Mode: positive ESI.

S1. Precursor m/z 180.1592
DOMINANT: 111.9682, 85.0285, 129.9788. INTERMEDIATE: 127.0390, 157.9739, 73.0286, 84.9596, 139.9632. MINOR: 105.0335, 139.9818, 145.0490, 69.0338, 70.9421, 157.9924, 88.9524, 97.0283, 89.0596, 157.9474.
Reads as inorganic or metal-containing ion. A better scan would help confirm this. (p = 0.77). It comes off at 0.8 min.

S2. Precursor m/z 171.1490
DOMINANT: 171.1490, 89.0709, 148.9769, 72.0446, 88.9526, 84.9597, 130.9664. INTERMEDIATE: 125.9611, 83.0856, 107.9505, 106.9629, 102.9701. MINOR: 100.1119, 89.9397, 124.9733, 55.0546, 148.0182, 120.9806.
C9H19N2O+; most likely C9H18N2O as [M+H]+. No structure assigned. It comes off at 0.8 min.

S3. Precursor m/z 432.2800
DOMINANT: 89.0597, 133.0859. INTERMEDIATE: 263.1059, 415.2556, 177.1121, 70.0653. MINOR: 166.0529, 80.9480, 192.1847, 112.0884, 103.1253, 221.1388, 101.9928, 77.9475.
Likely Nonaethylene glycol, OCCOCCOCCOCCOCCOCCOCCOCCOCCO (C18H38O10, [M+NH4]+). Likely class: Organooxygen compounds. (p = 0.84). It comes off at 0.8 min.
Peaks:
- 89.0597: C4H9O2+
- 133.0859: C6H13O3+
- 177.1121: C8H17O4+
- 221.1388: C10H21O5+
- 415.2556: C18H39O10+ (NH3 lost)
Candidates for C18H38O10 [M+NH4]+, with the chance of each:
- Nonaethylene glycol, OCCOCCOCCOCCOCCOCCOCCOCCOCCO (84%)
- other (16%)

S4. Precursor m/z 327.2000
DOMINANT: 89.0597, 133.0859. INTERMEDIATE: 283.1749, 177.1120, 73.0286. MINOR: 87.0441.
Likely heptaethylene glycol, OCCOCCOCCOCCOCCOCCOCCO (C14H30O8, [M+H]+). Likely class: Organooxygen compounds. (p = 0.74). It comes off at 0.8 min.
Peaks:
- 73.0286: C3H5O2+
- 87.0441: C4H7O2+
- 89.0597: C4H9O2+
- 133.0859: C6H13O3+
- 177.1120: C8H17O4+
- 283.1749: C12H27O7+ (C2H4O lost)
Candidates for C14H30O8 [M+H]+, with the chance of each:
- heptaethylene glycol, OCCOCCOCCOCCOCCOCCOCCO (74%)
- other (26%)

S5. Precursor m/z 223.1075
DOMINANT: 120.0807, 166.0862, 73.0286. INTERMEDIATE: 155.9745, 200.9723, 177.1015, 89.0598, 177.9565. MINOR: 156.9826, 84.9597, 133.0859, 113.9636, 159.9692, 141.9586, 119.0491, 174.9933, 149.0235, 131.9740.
Likely Glycyl-phenylalanine, NCC(=O)NC(Cc1ccccc1)C(=O)O or a close isomer (C11H14N2O3, [M+H]+). Likely class: Carboxylic acids and derivatives. (p = 0.85). It comes off at 0.8 min.
Peaks:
- 73.0286: C3H5O2+
- 120.0807: C8H10N+
- 166.0862: C9H12NO2+ (C2H3NO lost)
- 177.1015: C10H13N2O+ (CH2O2 lost)
Candidates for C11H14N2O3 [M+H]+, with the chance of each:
- Glycyl-phenylalanine, NCC(=O)NC(Cc1ccccc1)C(=O)O (85%)
- other (15%)

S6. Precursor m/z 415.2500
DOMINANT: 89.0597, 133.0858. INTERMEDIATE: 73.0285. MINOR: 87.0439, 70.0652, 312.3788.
Likely Nonaethylene glycol, OCCOCCOCCOCCOCCOCCOCCOCCOCCO (C18H38O10, [M+H]+). Likely class: Organooxygen compounds. (p = 0.75). It comes off at 0.8 min.
Peaks:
- 73.0285: C3H5O2+
- 87.0439: C4H7O2+
- 89.0597: C4H9O2+
- 133.0858: C6H13O3+
Candidates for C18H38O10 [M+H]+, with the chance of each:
- Nonaethylene glycol, OCCOCCOCCOCCOCCOCCOCCOCCOCCO (75%)
- other (25%)

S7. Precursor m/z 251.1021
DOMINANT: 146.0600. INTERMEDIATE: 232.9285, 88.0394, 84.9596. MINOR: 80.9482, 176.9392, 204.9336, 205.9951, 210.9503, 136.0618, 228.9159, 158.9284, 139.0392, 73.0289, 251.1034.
Tentative composition C12H15N2O4+. (p = 0.79). It comes off at 0.9 min.
Peaks:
- 88.0394: C3H6NO2+
- 146.0600: C9H8NO+
- 251.1034: C12H15N2O4+ (precursor)

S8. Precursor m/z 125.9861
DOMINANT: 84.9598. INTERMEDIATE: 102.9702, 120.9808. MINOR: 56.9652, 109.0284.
Probably not a sample metabolite as such: calcium adduct ion, CaC3H4NO2+. (p = 0.65). It comes off at 0.9 min.

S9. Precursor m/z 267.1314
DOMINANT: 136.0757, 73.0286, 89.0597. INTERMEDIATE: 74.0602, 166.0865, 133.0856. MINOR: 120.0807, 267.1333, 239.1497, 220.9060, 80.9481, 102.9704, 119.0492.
Tentatively H-Thr-Phe-OH, CC(O)C(N)C(=O)NC(Cc1ccccc1)C(=O)O or a related isomer (C13H18N2O4, [M+H]+). A better scan would help confirm this. (p = 0.69). It comes off at 0.9 min.
Peaks:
- 73.0286: C3H5O2+
- 74.0602: C3H8NO+
- 89.0597: C4H9O2+
- 120.0807: C8H10N+
- 133.0856: C6H13O3+
- 136.0757: C8H10NO+
- 166.0865: C9H12NO2+
- 267.1333: C13H19N2O4+ (precursor)
Candidates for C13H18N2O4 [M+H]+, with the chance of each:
- H-Thr-Phe-OH, CC(O)C(N)C(=O)NC(Cc1ccccc1)C(=O)O (69%)
- other (31%)

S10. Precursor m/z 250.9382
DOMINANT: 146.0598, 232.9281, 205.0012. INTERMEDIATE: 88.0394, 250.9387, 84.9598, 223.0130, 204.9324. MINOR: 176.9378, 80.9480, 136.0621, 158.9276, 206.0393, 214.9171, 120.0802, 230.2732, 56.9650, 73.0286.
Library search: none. Formula: undetermined. Precursor loses H2O to 232.9281, CH2O2 to 204.9324. It comes off at 0.9 min.

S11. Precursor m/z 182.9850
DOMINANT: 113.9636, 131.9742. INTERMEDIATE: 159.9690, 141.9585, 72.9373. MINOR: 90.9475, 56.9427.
Reads as inorganic or metal-containing ion. (p = 0.80). It comes off at 1.0 min.

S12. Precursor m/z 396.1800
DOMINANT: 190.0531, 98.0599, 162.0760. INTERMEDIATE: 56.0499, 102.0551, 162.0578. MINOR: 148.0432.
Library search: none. Tentative formulas, best first: C15H30N3O7S+ 0.19. Small ions: 102.0551 C4H8NO2+, 56.0499 C3H6N+. It comes off at 1.0 min.

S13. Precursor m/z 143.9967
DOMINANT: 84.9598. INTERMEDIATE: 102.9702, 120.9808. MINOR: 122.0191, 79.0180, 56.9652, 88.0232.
Reads as inorganic or metal-containing ion. (p = 0.80). It comes off at 1.0 min.

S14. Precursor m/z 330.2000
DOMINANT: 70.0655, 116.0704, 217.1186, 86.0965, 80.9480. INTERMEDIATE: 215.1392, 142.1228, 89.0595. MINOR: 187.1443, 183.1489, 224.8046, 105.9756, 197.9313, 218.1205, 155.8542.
Tentatively Ile-Pro-Thr, CCC(C)C(N)C(=O)N1CCCC1C(=O)NC(C(=O)O)C(C)O or a related isomer (C15H27N3O5, [M+H]+). Likely class: Carboxylic acids and derivatives. (p = 0.56). It comes off at 1.0 min.
Peaks:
- 70.0655: C4H8N+
- 86.0965: C5H12N+
- 89.0595: C4H9O2+
- 116.0704: C5H10NO2+
- 142.1228: C8H16NO+
- 183.1489: C10H19N2O+
- 187.1443: C9H19N2O2+
- 215.1392: C10H19N2O3+
- 217.1186: C9H17N2O4+
Candidates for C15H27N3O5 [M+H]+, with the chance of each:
- Ile-Pro-Thr, CCC(C)C(N)C(=O)N1CCCC1C(=O)NC(C(=O)O)C(C)O (56%)
- Leu-Pro-Thr, CC(C)CC(N)C(=O)N1CCCC1C(=O)NC(C(=O)O)C(C)O (12%)
- other (32%)

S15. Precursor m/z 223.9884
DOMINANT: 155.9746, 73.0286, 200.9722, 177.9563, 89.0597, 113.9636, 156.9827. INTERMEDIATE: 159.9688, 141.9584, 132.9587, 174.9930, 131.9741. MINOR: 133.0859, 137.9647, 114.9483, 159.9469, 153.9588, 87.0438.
Reads as inorganic or metal-containing ion. (p = 0.80). It comes off at 1.0 min.

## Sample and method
Source given for the study: environmental samples
Instrument: Q Exactive
Study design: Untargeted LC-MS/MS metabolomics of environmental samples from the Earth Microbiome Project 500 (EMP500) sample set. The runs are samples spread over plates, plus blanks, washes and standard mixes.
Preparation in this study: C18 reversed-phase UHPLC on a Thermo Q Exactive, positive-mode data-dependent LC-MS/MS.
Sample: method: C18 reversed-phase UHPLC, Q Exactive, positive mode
Project: EMP 500 Metabolomics
MassIVE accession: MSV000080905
